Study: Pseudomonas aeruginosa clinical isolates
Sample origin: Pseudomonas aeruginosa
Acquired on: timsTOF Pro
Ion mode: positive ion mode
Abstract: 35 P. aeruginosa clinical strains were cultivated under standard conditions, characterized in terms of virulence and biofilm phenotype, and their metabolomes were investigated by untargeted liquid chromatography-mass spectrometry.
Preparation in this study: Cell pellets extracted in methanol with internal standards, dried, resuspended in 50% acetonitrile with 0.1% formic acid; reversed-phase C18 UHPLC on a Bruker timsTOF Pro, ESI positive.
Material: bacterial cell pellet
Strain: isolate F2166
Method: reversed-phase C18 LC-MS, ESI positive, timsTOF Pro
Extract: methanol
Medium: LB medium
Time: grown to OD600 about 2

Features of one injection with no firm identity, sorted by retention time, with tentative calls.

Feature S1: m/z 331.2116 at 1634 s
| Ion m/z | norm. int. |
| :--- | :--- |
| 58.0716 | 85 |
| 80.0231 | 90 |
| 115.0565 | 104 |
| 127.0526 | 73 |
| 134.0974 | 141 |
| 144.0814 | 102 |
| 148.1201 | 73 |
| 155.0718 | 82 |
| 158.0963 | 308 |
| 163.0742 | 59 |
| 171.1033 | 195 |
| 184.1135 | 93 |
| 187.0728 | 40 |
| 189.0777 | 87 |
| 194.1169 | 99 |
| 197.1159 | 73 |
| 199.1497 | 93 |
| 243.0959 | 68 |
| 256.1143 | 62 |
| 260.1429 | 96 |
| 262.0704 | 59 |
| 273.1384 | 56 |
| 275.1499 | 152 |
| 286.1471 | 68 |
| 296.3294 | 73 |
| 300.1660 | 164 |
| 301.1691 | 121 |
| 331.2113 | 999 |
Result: Losses from the precursor: C4H8 to 275.1499. Small ions: 158.0963 C11H12N+, 144.0814 C10H10N+. Formula: undetermined. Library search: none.

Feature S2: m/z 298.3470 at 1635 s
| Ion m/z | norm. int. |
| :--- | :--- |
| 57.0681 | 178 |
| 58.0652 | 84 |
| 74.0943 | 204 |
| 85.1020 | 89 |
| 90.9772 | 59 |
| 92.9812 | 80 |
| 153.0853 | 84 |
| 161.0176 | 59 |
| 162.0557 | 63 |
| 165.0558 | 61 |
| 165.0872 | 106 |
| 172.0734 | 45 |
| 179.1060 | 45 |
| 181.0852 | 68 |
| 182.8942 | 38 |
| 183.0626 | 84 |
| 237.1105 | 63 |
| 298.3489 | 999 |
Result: Small ions: 85.1020 C6H13+, 58.0652 C3H8N+. Formula: undetermined. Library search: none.

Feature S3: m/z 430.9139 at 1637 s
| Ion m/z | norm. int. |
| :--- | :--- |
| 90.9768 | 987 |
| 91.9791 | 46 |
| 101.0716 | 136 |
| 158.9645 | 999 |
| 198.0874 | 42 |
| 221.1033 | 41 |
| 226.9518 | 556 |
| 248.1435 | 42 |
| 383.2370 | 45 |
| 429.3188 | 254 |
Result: Probably not a sample metabolite as such: salt cluster ion, C6H6O12Na7+.

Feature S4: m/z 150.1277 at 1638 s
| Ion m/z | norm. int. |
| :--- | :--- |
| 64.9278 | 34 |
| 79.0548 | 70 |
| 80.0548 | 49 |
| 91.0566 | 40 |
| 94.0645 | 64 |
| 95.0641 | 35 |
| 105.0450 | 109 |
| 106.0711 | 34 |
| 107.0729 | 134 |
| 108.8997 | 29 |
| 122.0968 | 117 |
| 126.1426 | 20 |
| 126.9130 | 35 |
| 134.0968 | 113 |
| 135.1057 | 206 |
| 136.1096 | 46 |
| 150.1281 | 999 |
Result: Ion formula C10H16N+; adduct and structure open. A better scan would help confirm this.

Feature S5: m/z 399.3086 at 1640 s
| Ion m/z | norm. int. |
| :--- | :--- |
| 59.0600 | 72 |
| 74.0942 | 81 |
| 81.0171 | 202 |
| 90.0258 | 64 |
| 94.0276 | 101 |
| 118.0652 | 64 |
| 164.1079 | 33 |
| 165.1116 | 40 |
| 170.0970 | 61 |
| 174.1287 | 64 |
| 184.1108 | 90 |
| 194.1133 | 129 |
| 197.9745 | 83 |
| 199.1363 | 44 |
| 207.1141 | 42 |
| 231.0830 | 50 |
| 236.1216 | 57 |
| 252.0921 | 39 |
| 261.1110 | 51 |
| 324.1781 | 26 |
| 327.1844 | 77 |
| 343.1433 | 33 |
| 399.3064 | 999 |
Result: Small ions: 174.1287 C12H16N+, 170.0970 C12H12N+, 164.1079 C10H14NO+, 118.0652 C8H8N+, 59.0600 C2H7N2+. Formula: undetermined. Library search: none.

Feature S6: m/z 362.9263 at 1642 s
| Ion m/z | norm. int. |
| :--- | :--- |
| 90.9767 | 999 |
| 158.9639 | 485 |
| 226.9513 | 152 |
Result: Probably not a sample metabolite as such: salt cluster ion, C5H5O10Na6+.

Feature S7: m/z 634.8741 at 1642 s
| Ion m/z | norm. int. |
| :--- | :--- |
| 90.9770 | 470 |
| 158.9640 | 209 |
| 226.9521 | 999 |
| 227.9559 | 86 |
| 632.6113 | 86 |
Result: Reads as inorganic or metal-containing ion.

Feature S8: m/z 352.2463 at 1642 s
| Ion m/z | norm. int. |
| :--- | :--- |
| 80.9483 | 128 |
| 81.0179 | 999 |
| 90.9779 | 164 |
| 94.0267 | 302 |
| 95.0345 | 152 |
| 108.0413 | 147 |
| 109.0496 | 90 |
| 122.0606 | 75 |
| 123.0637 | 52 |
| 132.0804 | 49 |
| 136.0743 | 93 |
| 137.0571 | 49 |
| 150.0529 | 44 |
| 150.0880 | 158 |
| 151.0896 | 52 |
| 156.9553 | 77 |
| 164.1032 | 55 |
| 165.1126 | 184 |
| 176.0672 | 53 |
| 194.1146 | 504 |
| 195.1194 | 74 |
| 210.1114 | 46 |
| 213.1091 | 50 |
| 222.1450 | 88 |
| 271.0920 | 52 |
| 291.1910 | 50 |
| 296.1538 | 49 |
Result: C18H35NNaO4+; most likely C18H35NO4 as [M+Na]+. No structure assigned.
Ranked candidates for C18H35NO4 [M+Na]+: CCCCCCCCC1OOC(CCCCCCCC(N)=O)O1 (in silico): 19% | none of these: 81%
Peak assignments: 81.0179 CH5O4+ | 94.0267 C3H5NNaO+ | 95.0345 C2H7O4+ | 108.0413 C4H7NNaO+ | 109.0496 C3H9O4+ | 122.0606 C7H8NO+ | 132.0804 C9H10N+ | 136.0743 C6H11NNaO+ | 137.0571 C6H10NaO2+ | 150.0529 C6H9NNaO2+ | 165.1126 C7H17O4+ | 194.1146 C9H17NNaO2+ | 213.1091 C9H18NaO4+

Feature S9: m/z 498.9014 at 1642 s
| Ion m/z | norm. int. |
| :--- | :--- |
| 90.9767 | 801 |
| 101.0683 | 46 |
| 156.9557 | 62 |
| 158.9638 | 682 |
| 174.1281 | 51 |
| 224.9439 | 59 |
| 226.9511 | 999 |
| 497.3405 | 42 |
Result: Probably not a sample metabolite as such: salt cluster ion, C7H3O10F6Na6+.

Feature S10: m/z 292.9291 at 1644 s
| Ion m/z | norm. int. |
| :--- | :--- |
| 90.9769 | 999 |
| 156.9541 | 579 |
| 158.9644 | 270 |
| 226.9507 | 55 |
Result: Reads as inorganic or metal-containing ion.

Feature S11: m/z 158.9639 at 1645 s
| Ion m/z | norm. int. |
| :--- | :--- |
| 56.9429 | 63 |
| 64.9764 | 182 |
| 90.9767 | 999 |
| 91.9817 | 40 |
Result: Reads as inorganic or metal-containing ion. A better scan would help confirm this.

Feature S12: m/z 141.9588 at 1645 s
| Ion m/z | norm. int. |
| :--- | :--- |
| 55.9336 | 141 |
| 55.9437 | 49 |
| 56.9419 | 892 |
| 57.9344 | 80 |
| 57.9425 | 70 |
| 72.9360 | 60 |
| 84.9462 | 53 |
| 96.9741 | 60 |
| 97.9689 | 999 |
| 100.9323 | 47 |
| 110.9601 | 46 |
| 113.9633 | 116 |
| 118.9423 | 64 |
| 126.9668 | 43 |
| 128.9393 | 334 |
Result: Reads as inorganic or metal-containing ion.

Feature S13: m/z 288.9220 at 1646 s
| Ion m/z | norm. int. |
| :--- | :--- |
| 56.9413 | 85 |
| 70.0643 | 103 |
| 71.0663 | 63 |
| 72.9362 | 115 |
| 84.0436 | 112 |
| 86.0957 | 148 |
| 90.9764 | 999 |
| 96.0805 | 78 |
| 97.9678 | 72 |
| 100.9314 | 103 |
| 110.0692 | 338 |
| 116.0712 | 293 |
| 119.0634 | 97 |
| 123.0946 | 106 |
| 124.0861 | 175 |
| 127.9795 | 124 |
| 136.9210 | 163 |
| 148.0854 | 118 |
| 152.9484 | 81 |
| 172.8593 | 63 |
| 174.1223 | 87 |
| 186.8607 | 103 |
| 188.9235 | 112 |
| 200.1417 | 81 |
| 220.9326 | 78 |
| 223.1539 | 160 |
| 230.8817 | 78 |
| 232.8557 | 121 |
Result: Formula: undetermined. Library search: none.

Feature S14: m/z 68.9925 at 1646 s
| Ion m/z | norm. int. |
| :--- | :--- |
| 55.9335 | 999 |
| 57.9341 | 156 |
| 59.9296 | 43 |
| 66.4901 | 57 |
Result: Reads as inorganic or metal-containing ion.

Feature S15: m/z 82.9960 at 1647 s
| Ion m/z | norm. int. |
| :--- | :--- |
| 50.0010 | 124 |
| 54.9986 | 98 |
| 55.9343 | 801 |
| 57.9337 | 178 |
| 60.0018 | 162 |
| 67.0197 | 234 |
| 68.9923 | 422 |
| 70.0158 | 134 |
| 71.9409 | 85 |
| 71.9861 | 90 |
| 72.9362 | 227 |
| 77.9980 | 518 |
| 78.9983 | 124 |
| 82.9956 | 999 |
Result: Reads as inorganic or metal-containing ion. A better scan would help confirm this.

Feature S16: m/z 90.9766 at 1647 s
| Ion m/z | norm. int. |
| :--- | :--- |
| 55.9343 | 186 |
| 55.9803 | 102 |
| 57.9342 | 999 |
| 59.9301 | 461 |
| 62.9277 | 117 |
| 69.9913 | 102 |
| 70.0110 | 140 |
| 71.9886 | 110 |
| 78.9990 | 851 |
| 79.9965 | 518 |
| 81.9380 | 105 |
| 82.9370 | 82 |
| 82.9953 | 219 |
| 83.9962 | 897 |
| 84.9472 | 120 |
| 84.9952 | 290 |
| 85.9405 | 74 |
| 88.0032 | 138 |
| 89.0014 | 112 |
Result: Reads as inorganic or metal-containing ion. A better scan would help confirm this.

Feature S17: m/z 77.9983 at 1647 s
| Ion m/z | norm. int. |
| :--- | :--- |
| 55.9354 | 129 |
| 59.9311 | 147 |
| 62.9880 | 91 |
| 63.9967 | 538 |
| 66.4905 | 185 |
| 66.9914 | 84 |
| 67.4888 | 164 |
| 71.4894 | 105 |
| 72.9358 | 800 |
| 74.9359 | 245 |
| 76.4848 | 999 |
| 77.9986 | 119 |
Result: Reads as inorganic or metal-containing ion. A better scan would help confirm this.

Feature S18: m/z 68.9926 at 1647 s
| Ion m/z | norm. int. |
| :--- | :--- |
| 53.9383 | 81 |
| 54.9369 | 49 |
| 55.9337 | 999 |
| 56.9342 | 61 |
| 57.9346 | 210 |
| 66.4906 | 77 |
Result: Reads as inorganic or metal-containing ion.

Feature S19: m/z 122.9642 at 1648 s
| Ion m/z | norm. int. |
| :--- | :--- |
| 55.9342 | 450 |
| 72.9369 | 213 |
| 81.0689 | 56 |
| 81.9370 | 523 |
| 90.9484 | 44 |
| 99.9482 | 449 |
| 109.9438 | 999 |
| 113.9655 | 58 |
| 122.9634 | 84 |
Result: Reads as inorganic or metal-containing ion.
